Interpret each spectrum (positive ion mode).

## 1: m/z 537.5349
195.9734	2
281.2961	15	C18H37N2+
282.2798	100	C18H36NO+
283.2823	25
299.3065	22	C18H39N2O+
300.3101	5
310.3146	2
537.5403	4	C34H69N2O2+ precursor
Annotation: Tentatively N-[2-(hexadecanoylamino)ethyl]hexadecanamide, CCCCCCCCCCCCCCCC(=O)NCCNC(=O)CCCCCCCCCCCCCCC or a related isomer (C34H68N2O2, [M+H]+). Likely class: Fatty Acyls. Estimated probability 0.68. RT 716 s.
Ranked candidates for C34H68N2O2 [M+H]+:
- N-[2-(hexadecanoylamino)ethyl]hexadecanamide, CCCCCCCCCCCCCCCC(=O)NCCNC(=O)CCCCCCCCCCCCCCC (0.68)
- something else (0.32)

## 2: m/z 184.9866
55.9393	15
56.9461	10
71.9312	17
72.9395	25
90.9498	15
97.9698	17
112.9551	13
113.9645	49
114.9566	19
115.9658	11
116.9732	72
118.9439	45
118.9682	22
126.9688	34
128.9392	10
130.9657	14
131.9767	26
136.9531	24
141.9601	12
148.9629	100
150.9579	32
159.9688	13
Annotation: Reads as inorganic or metal-containing ion. Estimated probability 0.80. RT 797 s.

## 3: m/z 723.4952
85.1021	2
148.9977	100	C2H7NaO4P+
167.0073	4
216.9182	3
226.9508	4
239.2404	4	C16H31O+
263.2395	3
443.2532	6	C21H41NaO6P+
461.2632	2
467.2524	8
468.2515	4
575.5034	32
576.5125	14
577.5132	3
597.4855	58
598.4873	27
599.4993	5
615.5003	5
616.5045	3
685.4249	3
721.4819	5
723.4947	75	C39H73NaO8P+ precursor
Annotation: Tentatively CCCCCC=CCC=CCCCCCCCC(=O)OCC(COP(=O)(O)OCC)OC(=O)CCCCCCCCCCCCCCC or a related isomer (C39H73O8P, [M+Na]+). Likely class: Glycerophospholipids. Estimated probability 0.53. RT 679 s.
Ranked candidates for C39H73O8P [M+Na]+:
- 1-palmitoyl-2-linoleoyl-glycero-3-phosphoethanol, CCCCCC=CCC=CCCCCCCCC(=O)OC(COC(=O)CCCCCCCCCCCCCCC)COP(=O)(O)OCC (0.30)
- CCCCCC=CCC=CCCCCCCCC(=O)OCC(COP(=O)(O)OCC)OC(=O)CCCCCCCCCCCCCCC (0.20)
- CCCCCC=CCC=CCCCCCCCC(=O)OC(COC(=O)C(C)CCCCCCCCCCCCC)COP(=O)(O)OCC (0.04)
- something else (0.46)

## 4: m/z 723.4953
81.0725	2
95.0914	2
109.1028	4	C8H13+
148.9985	100	C2H7NaO4P+
150.0045	5
167.0063	5
239.2423	3
263.2399	4
443.2534	7	C21H41NaO6P+
461.2627	3
467.2559	11	C23H41NaO6P+
468.2578	3
485.2672	3
575.5047	38
576.5070	21
597.4857	63
598.4904	28
599.4915	5
600.4958	2
615.5003	7
721.4932	3
723.4941	75	C39H73NaO8P+ precursor
Annotation: Tentatively CCCCCC=CCC=CCCCCCCCC(=O)OCC(COP(=O)(O)OCC)OC(=O)CCCCCCCCCCCCCCC or a related isomer (C39H73O8P, [M+Na]+). Likely class: Glycerophospholipids. Estimated probability 0.53. RT 776 s.
Ranked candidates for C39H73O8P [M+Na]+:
- 1-palmitoyl-2-linoleoyl-glycero-3-phosphoethanol, CCCCCC=CCC=CCCCCCCCC(=O)OC(COC(=O)CCCCCCCCCCCCCCC)COP(=O)(O)OCC (0.30)
- CCCCCC=CCC=CCCCCCCCC(=O)OCC(COP(=O)(O)OCC)OC(=O)CCCCCCCCCCCCCCC (0.20)
- CCCCCC=CCC=CCCCCCCCC(=O)OC(COC(=O)C(C)CCCCCCCCCCCCC)COP(=O)(O)OCC (0.04)
- something else (0.46)

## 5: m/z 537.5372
263.9536	3
281.2976	18	C18H37N2+
282.2806	100	C18H36NO+
283.2819	23
299.3040	21
300.3117	5
Annotation: Tentatively N-[2-(hexadecanoylamino)ethyl]hexadecanamide, CCCCCCCCCCCCCCCC(=O)NCCNC(=O)CCCCCCCCCCCCCCC or a related isomer (C34H68N2O2, [M+H]+). Likely class: Fatty Acyls. Estimated probability 0.68. RT 722 s.
Ranked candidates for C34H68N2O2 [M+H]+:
- N-[2-(hexadecanoylamino)ethyl]hexadecanamide, CCCCCCCCCCCCCCCC(=O)NCCNC(=O)CCCCCCCCCCCCCCC (0.68)
- something else (0.32)

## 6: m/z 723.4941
97.1053	3
109.1031	3
148.9982	100	C2H7NaO4P+
150.0007	3
167.0068	4
226.9556	2
263.2362	3
443.2530	4
461.2704	4
467.2528	13	C23H41NaO6P+
468.2556	5
575.5069	34
575.5726	2
576.5056	14
577.5153	3
597.4887	45
598.4889	35
599.4913	6
615.5008	4
685.4412	3
721.4962	3
723.4958	68	C39H73NaO8P+ precursor
Annotation: Tentatively CCCCCC=CCC=CCCCCCCCC(=O)OCC(COP(=O)(O)OCC)OC(=O)CCCCCCCCCCCCCCC or a related isomer (C39H73O8P, [M+Na]+). Likely class: Glycerophospholipids. Estimated probability 0.53. RT 743 s.
Ranked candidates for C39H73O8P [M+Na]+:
- 1-palmitoyl-2-linoleoyl-glycero-3-phosphoethanol, CCCCCC=CCC=CCCCCCCCC(=O)OC(COC(=O)CCCCCCCCCCCCCCC)COP(=O)(O)OCC (0.30)
- CCCCCC=CCC=CCCCCCCCC(=O)OCC(COP(=O)(O)OCC)OC(=O)CCCCCCCCCCCCCCC (0.20)
- CCCCCC=CCC=CCCCCCCCC(=O)OC(COC(=O)C(C)CCCCCCCCCCCCC)COP(=O)(O)OCC (0.04)
- something else (0.46)

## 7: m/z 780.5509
95.0844	5
146.9825	100	C2H5NaO4P+
184.0736	25
185.0740	6
200.9532	4
465.2378	9
575.5009	45
576.5072	19
597.4856	72
598.4871	30
599.4962	7
653.4808	12
654.4863	7
721.4782	54	C39H71NaO8P+ loss of C3H9N
722.4783	22	C38H70NNaO8P+ loss of C4H10
723.5034	7	C39H73NaO8P+ loss of C3H7N
780.5540	83	C42H80NNaO8P+ precursor
Annotation: Likely formula C42H80NO8P ([M+Na]+, ion C42H80NNaO8P+). Likely class: Glycerophospholipids. Estimated probability 0.74. RT 599 s.

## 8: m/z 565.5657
158.9681	11
200.9552	4
226.9532	7
281.2951	14	C18H37N2+
282.2802	90	C18H36NO+
283.2846	29
284.2838	4
299.3058	23	C18H39N2O+
300.3100	8
309.3275	11	C20H41N2+
310.3102	100	C20H40NO+
311.3144	21
312.3164	6
327.3375	22	C20H43N2O+
328.3408	5
346.7835	5
563.3815	4
565.5688	8	C36H73N2O2+ precursor
Annotation: Likely N-[2-(hexadecanoylamino)ethyl]octadecanamide, CCCCCCCCCCCCCCCCCC(=O)NCCNC(=O)CCCCCCCCCCCCCCC or a close isomer (C36H72N2O2, [M+H]+). Likely class: Fatty Acyls. Estimated probability 0.72. RT 787 s.
Ranked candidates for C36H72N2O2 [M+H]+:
- N-[2-(hexadecanoylamino)ethyl]octadecanamide, CCCCCCCCCCCCCCCCCC(=O)NCCNC(=O)CCCCCCCCCCCCCCC (0.72)
- something else (0.28)

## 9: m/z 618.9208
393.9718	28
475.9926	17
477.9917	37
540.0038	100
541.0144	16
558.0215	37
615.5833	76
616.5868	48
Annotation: Reads as inorganic or metal-containing ion. A better scan would help confirm this. Estimated probability 0.78. RT 741 s.

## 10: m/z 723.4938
90.9786	2
109.1024	2
148.9982	100	C2H7NaO4P+
150.0025	3
167.0085	7	C2H9NaO5P+
226.9530	4
239.2388	4	C16H31O+
263.2340	3
443.2583	2
461.2632	3
467.2566	14	C23H41NaO6P+
468.2607	3
575.5030	36
576.5054	16
577.5090	5
597.4833	58
598.4894	31
599.4896	7
615.5015	3
685.4402	10
721.4702	4
723.4938	87	C39H73NaO8P+ precursor
Annotation: Tentatively CCCCCC=CCC=CCCCCCCCC(=O)OCC(COP(=O)(O)OCC)OC(=O)CCCCCCCCCCCCCCC or a related isomer (C39H73O8P, [M+Na]+). Likely class: Glycerophospholipids. Estimated probability 0.53. RT 711 s.
Ranked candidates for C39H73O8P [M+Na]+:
- 1-palmitoyl-2-linoleoyl-glycero-3-phosphoethanol, CCCCCC=CCC=CCCCCCCCC(=O)OC(COC(=O)CCCCCCCCCCCCCCC)COP(=O)(O)OCC (0.30)
- CCCCCC=CCC=CCCCCCCCC(=O)OCC(COP(=O)(O)OCC)OC(=O)CCCCCCCCCCCCCCC (0.20)
- CCCCCC=CCC=CCCCCCCCC(=O)OC(COC(=O)C(C)CCCCCCCCCCCCC)COP(=O)(O)OCC (0.04)
- something else (0.46)

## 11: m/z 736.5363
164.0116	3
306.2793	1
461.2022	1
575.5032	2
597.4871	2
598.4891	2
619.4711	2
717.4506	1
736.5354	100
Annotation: A weak lead: HexCer 34:2;O3, C40H75NO9, [M+Na]+. This ion alone may not settle the call. Estimated probability 0.89. RT 593 s.

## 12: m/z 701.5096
158.9677	10
183.0426	6	C5H12O5P+
200.9519	8
226.9535	23
263.2348	7
313.2720	8
318.8756	6
337.2748	6	C21H37O3+
368.9497	6
573.4860	7
575.5053	100	C37H67O4+
576.5057	34
577.5170	14
699.3840	9
699.5099	9
Annotation: Tentatively 1-palmitoyl-2-linoleoyl-glycero-3-phosphoethanol, CCCCCC=CCC=CCCCCCCCC(=O)OC(COC(=O)CCCCCCCCCCCCCCC)COP(=O)(O)OCC or a related isomer (C39H73O8P, [M+H]+). Likely class: Glycerophospholipids. A better scan would help confirm this. Estimated probability 0.51. RT 784 s.
Ranked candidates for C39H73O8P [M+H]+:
- 1-palmitoyl-2-linoleoyl-glycero-3-phosphoethanol, CCCCCC=CCC=CCCCCCCCC(=O)OC(COC(=O)CCCCCCCCCCCCCCC)COP(=O)(O)OCC (0.51)
- CCCCCC=CCC=CCCCCCCCC(=O)OCC(COP(=O)(O)OCC)OC(=O)CCCCCCCCCCCCCCC (0.12)
- CCCCCC=CCC=CCCCCCCCC(=O)OC(COC(=O)C(C)CCCCCCCCCCCCC)COP(=O)(O)OCC (0.03)
- something else (0.34)

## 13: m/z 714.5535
81.0724	5
109.1038	7
245.2264	14	C18H29+
250.2538	13	C17H32N+
262.2547	100	C18H32N+
263.2560	14
272.2545	6
280.2634	12	C18H34NO+
306.2694	4
313.2743	4
504.4731	4
516.4780	18
517.4839	5
518.4939	4	C34H64NO2+
534.4913	13	C34H64NO3+
535.4911	6	C38H63O+
575.5045	92	C37H67O4+
576.5081	30
577.5244	4
599.5009	7
621.4884	10
696.5447	5	C40H74NO8+ loss of H2O
Annotation: A weak lead: HexCer 34:2;O3, C40H75NO9, [M+H]+. Estimated probability 0.53. RT 597 s.

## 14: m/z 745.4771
148.9979	100	C2H7NaO4P+
167.0086	11	C2H9NaO5P+
216.9203	8
301.2108	8
325.2113	6
443.2527	7
465.2360	14
466.2380	6
467.2598	16
468.2603	7
487.2174	7
597.4948	12	C39H65O4+
598.4974	8
599.5060	17
600.5026	7
603.5355	11	C39H71O4+
619.4695	49
620.4648	15
621.4869	34	C39H66NaO4+
622.4943	10
743.4573	37
745.4775	72	C41H71NaO8P+ precursor
Annotation: Likely formula C41H71O8P ([M+Na]+, ion C41H71NaO8P+). Likely class: Glycerophospholipids. A better scan would help confirm this. Estimated probability 0.87. RT 642 s.
Ranked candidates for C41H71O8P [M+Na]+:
- CCC=CCC=CCC=CCCCCCCCC(=O)OC(COC(=O)CCCCCCCC=CCC=CCCCCC)COP(=O)(O)OCC (0.30)
- something else (0.70)

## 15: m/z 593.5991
158.9651	7
226.9505	5
263.9612	10
309.3271	16	C20H41N2+
310.3123	100	C20H40NO+
311.3141	28
327.3383	20	C20H43N2O+
328.3403	6
368.9512	23
436.9408	5
593.5975	5	C38H77N2O2+ precursor
Annotation: Likely CCCCCCCCCCCCCCCCCC(=O)NCCNC(=O)CCCCCCCCCCCCCCCCC or a close isomer (C38H76N2O2, [M+H]+). Likely class: Fatty Acyls. Estimated probability 0.74. RT 713 s.
Ranked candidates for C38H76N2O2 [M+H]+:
- CCCCCCCCCCCCCCCCCC(=O)NCCNC(=O)CCCCCCCCCCCCCCCCC (0.74)
- something else (0.26)

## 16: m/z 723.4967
81.0713	8	C6H9+
109.1006	6
121.1003	7
148.9986	100
216.9212	10
226.9538	14
239.2368	6	C16H31O+
337.2735	5	C21H37O3+
573.4872	11
575.5122	13	C37H67O4+
576.5100	7
595.4695	43
596.4786	13
597.4862	48
598.4911	22
599.4991	24
600.5091	9
601.5104	6
720.4482	5
720.4988	6
721.4820	59
723.4941	31	C41H72O8P+ precursor
Annotation: Likely formula C41H71O8P ([M+H]+, ion C41H72O8P+). A better scan would help confirm this. Estimated probability 0.89. RT 646 s.
Ranked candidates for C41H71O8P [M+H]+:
- CCC=CCC=CCC=CCCCCCCCC(=O)OC(COC(=O)CCCCCCCC=CCC=CCCCCC)COP(=O)(O)OCC (0.38)
- something else (0.62)

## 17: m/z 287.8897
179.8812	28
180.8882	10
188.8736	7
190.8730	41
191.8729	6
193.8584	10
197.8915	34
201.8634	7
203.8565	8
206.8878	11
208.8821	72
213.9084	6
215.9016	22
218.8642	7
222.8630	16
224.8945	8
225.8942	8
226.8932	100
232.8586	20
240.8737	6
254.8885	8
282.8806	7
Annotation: Reads as inorganic or metal-containing ion. Estimated probability 0.80. RT 798 s.

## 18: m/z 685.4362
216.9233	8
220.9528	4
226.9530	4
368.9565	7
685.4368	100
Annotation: The ion is C42H63NaO4P+. This ion alone may not settle the call. RT 701 s.

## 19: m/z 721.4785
95.0873	6	C7H11+
120.9685	8	C2H2O4P+
148.9988	100	C2H7NaO4P+
263.2355	7	C16H32NaO+
337.2731	7	C19H38NaO3+
443.2515	9
467.2541	6	C23H41NaO6P+
573.4881	15
574.4891	9
575.5034	15
576.5089	8
595.4717	32
596.4722	16
597.4815	32
598.4917	7
599.5008	35
600.5095	16
621.4852	32
622.4889	12
718.4515	7
719.4595	14
721.4796	41	C39H71NaO8P+ precursor
Annotation: Likely CCC=CCC=CCC=CCCCCCCCC(=O)OC(COC(=O)CCCCCCCCCCCCCCC)COP(=O)(O)OCC or a close isomer (C39H71O8P, [M+Na]+). Likely class: Glycerophospholipids. Estimated probability 0.90. RT 615 s.
Ranked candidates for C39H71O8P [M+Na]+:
- CCC=CCC=CCC=CCCCCCCCC(=O)OC(COC(=O)CCCCCCCCCCCCCCC)COP(=O)(O)OCC (0.32)
- CCCC=CCC=CCCCCCCCC(=O)OC(COC(=O)CCCCCCCC=CCCCCCCCC)COP(=O)(O)OCC (0.04)
- CCC=CCC=CCC=CCCCCCCCCCC(=O)OC(COC(=O)CCCCCCCCCCCCC)COP(=O)(O)OCC (0.03)
- something else (0.61)

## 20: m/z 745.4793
148.9979	15	C2H7NaO4P+
170.9764	4
216.9249	3
295.9021	4
301.2130	14
302.2148	3
325.2126	8
443.2514	4
465.2387	6	C23H39NaO6P+
467.2542	7	C23H41NaO6P+
468.2667	4
489.2360	12
597.4944	5
598.4897	3
619.4671	7
620.4722	5
621.4885	8	C39H66NaO4+
622.4949	6
743.4585	13
745.4766	100	C41H71NaO8P+ precursor
Annotation: Likely formula C41H71O8P ([M+Na]+, ion C41H71NaO8P+). Likely class: Glycerophospholipids. A better scan would help confirm this. Estimated probability 0.87. RT 673 s.
Ranked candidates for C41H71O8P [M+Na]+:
- CCC=CCC=CCC=CCCCCCCCC(=O)OC(COC(=O)CCCCCCCC=CCC=CCCCCC)COP(=O)(O)OCC (0.30)
- something else (0.70)

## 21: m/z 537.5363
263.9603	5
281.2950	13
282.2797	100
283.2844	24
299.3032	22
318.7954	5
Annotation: Formula candidates: C34H69N2O2+, score 0.33. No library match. RT 724 s.

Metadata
Organism or sample type: Solanum lycopersicum
Acquired on: maXis
Organic: yes
Material: tomato fruit
Treatment: fresh
Setting: Grocery Store
Strain: cherry tomato
Method: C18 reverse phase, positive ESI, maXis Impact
Extract: ethanol-water (19:1)
Project: Sytem wide MS class 2018 Food group 2 tomato
MassIVE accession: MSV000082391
